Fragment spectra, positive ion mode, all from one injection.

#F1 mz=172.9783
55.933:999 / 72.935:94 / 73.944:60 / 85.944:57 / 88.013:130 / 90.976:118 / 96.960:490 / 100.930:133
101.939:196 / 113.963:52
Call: Reads as inorganic or metal-containing ion. Confidence 0.80. It comes off at 838 s.

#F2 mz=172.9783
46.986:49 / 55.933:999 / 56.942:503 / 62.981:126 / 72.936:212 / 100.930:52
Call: Reads as inorganic or metal-containing ion. Confidence 0.80. It comes off at 838 s.

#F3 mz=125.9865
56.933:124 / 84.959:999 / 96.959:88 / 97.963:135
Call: Reads as inorganic or metal-containing ion. Confidence 0.65. It comes off at 839 s.

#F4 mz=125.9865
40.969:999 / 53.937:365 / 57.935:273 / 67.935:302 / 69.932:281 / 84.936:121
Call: Reads as inorganic or metal-containing ion. Confidence 0.80. It comes off at 839 s.

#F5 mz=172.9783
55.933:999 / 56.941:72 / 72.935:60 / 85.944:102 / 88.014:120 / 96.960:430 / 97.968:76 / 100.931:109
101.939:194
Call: Reads as inorganic or metal-containing ion. Confidence 0.80. It comes off at 839 s.

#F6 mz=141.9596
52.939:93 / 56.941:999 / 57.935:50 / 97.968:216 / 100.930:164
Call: Reads as inorganic or metal-containing ion. Confidence 0.80. It comes off at 840 s.

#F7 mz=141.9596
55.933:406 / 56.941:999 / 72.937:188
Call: Reads as inorganic or metal-containing ion. Confidence 0.80. It comes off at 840 s.

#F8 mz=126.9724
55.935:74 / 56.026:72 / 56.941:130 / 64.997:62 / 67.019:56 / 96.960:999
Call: Reads as inorganic or metal-containing ion. Confidence 0.80. It comes off at 840 s.

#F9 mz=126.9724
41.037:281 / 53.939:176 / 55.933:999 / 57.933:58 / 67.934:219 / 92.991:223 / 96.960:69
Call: Tentative composition C3H5Cl2O+. A better scan would help confirm this. Much of the strong signal is not assigned to this ion. It comes off at 840 s.

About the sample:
Species: Aspergillus parvulus
MS platform: 6545 Q-TOF LC/MS
Sample metadata: medium: potato dextrose agar; setting: agar plate screening; strain: IBT 22039
Project: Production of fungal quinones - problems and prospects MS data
